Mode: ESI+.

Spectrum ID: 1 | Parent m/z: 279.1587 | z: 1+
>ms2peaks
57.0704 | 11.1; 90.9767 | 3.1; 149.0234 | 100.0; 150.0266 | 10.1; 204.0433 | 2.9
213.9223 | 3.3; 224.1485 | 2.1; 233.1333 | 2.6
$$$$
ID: C16H23O4+; most likely C16H22O4 as [M+H]+. No structure assigned. Likely class: Benzene and substituted derivatives. Retention 8 s.
Candidates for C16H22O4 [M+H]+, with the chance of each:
- Dibutyl phthalate, CCCCOC(=O)c1ccccc1C(=O)OCCCC (0.30)
- Diisobutyl phthalate, CC(C)COC(=O)c1ccccc1C(=O)OCC(C)C (0.06)
- none of these (0.64)
Assigned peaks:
- m/z 57.0704 C4H9+
- m/z 149.0234 C8H5O3+ (C8H18O lost)

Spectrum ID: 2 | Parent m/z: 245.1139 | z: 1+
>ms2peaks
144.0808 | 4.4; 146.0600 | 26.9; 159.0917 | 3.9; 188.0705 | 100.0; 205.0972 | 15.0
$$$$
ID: Tentative composition C11H21N2S2+. This scan alone may not settle the call. Retention 58 s.

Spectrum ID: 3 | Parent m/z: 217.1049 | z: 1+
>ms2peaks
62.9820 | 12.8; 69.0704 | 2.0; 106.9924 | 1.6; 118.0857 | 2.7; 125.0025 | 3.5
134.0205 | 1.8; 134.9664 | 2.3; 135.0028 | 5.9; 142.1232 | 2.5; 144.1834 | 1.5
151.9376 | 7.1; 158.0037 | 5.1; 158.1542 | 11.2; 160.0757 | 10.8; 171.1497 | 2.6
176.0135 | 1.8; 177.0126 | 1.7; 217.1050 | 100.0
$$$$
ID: No confident match or formula. Retention 35 s.

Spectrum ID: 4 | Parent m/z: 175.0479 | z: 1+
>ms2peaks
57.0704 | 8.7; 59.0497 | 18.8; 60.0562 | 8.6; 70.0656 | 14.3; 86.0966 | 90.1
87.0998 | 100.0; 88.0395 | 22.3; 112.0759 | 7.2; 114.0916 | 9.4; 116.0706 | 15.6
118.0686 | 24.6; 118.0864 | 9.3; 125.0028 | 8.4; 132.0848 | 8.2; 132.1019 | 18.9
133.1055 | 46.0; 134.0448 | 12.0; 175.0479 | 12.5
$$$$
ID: Tentative composition C7H8N2NaO2+. Another ion of the same compound would help confirm this. Some main peaks are unassigned, so the spectrum may be mixed. Retention 26 s.

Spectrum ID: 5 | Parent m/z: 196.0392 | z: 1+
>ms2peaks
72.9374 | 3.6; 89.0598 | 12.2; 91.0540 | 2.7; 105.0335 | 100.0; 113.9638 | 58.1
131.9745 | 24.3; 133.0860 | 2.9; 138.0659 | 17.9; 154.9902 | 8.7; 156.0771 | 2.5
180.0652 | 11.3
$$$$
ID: Small ions: 89.0598 C4H9O2+. Retention 90 s.

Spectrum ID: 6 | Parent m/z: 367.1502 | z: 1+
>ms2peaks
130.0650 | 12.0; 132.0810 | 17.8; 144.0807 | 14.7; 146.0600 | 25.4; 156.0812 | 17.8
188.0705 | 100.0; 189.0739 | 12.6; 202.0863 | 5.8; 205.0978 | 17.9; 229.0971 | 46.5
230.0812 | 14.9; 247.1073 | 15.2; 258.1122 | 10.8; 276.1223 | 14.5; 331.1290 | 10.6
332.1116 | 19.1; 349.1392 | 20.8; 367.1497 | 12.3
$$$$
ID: Likely 1-beta-D-Glucopyranosyl-L-tryptophan, NC(Cc1cn(C2OC(CO)C(O)C(O)C2O)c2ccccc12)C(=O)O or a close isomer (C17H22N2O7, [M+H]+). Retention 50 s.
Candidates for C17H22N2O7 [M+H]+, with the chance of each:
- Tryptophan 2-C-mannoside, NC(Cc1c(C2OC(CO)C(O)C(O)C2O)[nH]c2ccccc12)C(=O)O (0.30)
- 1-beta-D-Glucopyranosyl-L-tryptophan, NC(Cc1cn(C2OC(CO)C(O)C(O)C2O)c2ccccc12)C(=O)O (0.22)
- O=C(O)C1Cc2c([nH]c3ccccc23)C(C(O)C(O)C(O)C(O)CO)N1 (0.03)
- none of these (0.45)
Assigned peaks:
- m/z 130.0650 C9H8N+
- m/z 132.0810 C9H10N+
- m/z 144.0807 C10H10N+
- m/z 146.0600 C9H8NO+
- m/z 156.0812 C11H10N+
- m/z 188.0705 C11H10NO2+ (C6H13NO5 lost)
- m/z 202.0863 C12H12NO2+ (C5H11NO5 lost)
- m/z 205.0978 C11H13N2O2+ (C6H10O5 lost)
- m/z 229.0971 C13H13N2O2+ (C4H10O5 lost)
- m/z 230.0812 C13H12NO3+ (C4H11NO4 lost)
- m/z 247.1073 C13H15N2O3+ (C4H8O4 lost)
- m/z 258.1122 C15H16NO3+ (C2H7NO4 lost)
- m/z 276.1223 C15H18NO4+ (C2H5NO3 lost)
- m/z 331.1290 C17H19N2O5+ (2 H2O lost)
- m/z 332.1116 C17H18NO6+ (H2O + NH3 lost)
- m/z 349.1392 C17H21N2O6+ (H2O lost)
- m/z 367.1497 precursor

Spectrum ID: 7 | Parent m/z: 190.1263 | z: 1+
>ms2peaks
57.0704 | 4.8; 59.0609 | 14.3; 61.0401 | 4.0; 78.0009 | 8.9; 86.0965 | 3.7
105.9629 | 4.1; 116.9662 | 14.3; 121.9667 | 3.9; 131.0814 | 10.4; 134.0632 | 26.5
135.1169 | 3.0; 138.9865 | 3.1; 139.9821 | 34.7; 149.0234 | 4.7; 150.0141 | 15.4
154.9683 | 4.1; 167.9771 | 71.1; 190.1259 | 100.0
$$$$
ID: Tentative composition C9H20NOS+. This spectrum alone may not be enough to confirm it. Some main peaks are unassigned, so the spectrum may be mixed. Retention 67 s.

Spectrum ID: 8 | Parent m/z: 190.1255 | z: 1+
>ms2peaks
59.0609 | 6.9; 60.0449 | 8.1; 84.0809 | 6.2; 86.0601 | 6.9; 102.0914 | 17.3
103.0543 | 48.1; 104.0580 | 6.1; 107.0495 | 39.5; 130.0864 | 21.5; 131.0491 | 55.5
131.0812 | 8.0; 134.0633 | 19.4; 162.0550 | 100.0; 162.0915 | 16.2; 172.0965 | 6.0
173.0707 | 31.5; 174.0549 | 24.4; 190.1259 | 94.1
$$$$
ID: The ion is C9H20NOS+. This scan alone may not settle the call. Some main peaks are unassigned, so the spectrum may be mixed. Retention 29 s.

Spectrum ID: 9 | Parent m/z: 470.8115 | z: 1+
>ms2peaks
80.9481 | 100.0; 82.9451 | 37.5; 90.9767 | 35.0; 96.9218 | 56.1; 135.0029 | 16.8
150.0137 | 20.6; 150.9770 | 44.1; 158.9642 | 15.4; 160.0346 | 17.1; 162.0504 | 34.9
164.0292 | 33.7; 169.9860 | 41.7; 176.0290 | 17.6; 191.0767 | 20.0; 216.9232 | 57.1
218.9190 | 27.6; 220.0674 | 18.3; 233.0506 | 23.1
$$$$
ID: Reads as inorganic or metal-containing ion. Retention 18 s.

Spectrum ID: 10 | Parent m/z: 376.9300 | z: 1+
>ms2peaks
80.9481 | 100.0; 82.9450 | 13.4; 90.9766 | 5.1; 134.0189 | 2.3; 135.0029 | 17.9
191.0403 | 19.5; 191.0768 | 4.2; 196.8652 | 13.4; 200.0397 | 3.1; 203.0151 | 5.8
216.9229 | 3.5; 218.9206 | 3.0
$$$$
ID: Reads as inorganic or metal-containing ion. Retention 17 s.

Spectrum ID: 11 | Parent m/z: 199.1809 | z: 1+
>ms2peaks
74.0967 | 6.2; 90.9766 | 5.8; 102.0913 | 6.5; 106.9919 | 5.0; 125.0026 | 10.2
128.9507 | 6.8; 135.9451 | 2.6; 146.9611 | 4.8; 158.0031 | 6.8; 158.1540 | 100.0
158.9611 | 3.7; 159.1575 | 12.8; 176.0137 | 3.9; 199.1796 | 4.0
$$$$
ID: Tentative composition C11H23N2O+. Retention 49 s.
Assigned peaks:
- m/z 74.0967 C4H12N+ (C7H11NO lost)
- m/z 102.0913 C5H12NO+ (C6H11N lost)
- m/z 158.1540 C9H20NO+ (C2H3N lost)
- m/z 199.1796 precursor

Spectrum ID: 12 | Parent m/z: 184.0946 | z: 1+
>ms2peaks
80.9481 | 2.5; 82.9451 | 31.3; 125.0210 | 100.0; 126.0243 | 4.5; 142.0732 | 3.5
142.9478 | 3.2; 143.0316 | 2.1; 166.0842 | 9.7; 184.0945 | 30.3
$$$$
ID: Tentatively Carnitine, C[N+](C)(C)CC(O)CC(=O)O (C7H15NO3, [M+Na]+). Retention 17 s.
Candidates, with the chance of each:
- Carnitine, C[N+](C)(C)CC(O)CC(=O)O as [M+Na]+ (0.50)
- C[N+](C)(C)C(CO)CC(=O)[O-] as [M+Na]+ (in silico) (0.04)
- homoserine betaine, C[N+](C)(C)C(CCO)C(=O)[O-] as [M+Na]+ (0.04)
- none of these (0.42)
Assigned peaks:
- m/z 125.0210 C4H6NaO3+ (C3H9N lost)
- m/z 166.0842 C7H13NNaO2+ (H2O lost)
- m/z 184.0945 precursor

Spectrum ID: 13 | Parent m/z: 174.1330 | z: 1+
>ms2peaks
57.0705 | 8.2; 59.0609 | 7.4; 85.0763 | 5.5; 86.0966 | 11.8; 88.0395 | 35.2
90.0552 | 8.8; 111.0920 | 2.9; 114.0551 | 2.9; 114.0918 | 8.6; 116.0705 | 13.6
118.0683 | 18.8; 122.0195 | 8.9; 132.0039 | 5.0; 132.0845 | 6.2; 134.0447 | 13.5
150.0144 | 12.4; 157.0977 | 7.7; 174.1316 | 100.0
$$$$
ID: Small ions: 86.0966 C5H12N+, 57.0705 C4H9+. Retention 5 s.

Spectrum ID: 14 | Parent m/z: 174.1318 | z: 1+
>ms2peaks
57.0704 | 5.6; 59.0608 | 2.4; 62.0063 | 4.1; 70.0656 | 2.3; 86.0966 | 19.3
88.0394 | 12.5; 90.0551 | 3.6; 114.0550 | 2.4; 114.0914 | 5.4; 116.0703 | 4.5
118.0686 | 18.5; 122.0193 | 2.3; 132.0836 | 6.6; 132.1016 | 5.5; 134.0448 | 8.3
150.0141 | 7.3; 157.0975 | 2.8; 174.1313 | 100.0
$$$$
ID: Tentative composition C9H20NS+. This scan alone may not settle the call. Retention 53 s.

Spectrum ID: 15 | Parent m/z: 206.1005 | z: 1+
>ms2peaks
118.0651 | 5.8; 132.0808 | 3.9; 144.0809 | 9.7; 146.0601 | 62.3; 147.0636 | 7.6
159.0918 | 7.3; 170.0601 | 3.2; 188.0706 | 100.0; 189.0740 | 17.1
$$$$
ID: [M+H]+ of C11H12N2O2, probably Tryptophan, NC(Cc1c[nH]c2ccccc12)C(=O)O. The selected precursor is its M+1 isotope peak. Retention 55 s.

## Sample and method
Sample origin: Rattus norvegicus
Instrument: Q Exactive
Preparation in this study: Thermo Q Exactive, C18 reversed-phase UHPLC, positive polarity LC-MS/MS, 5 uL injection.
This injection: material: plasma; method: C18 RP-UHPLC, Q Exactive, positive mode
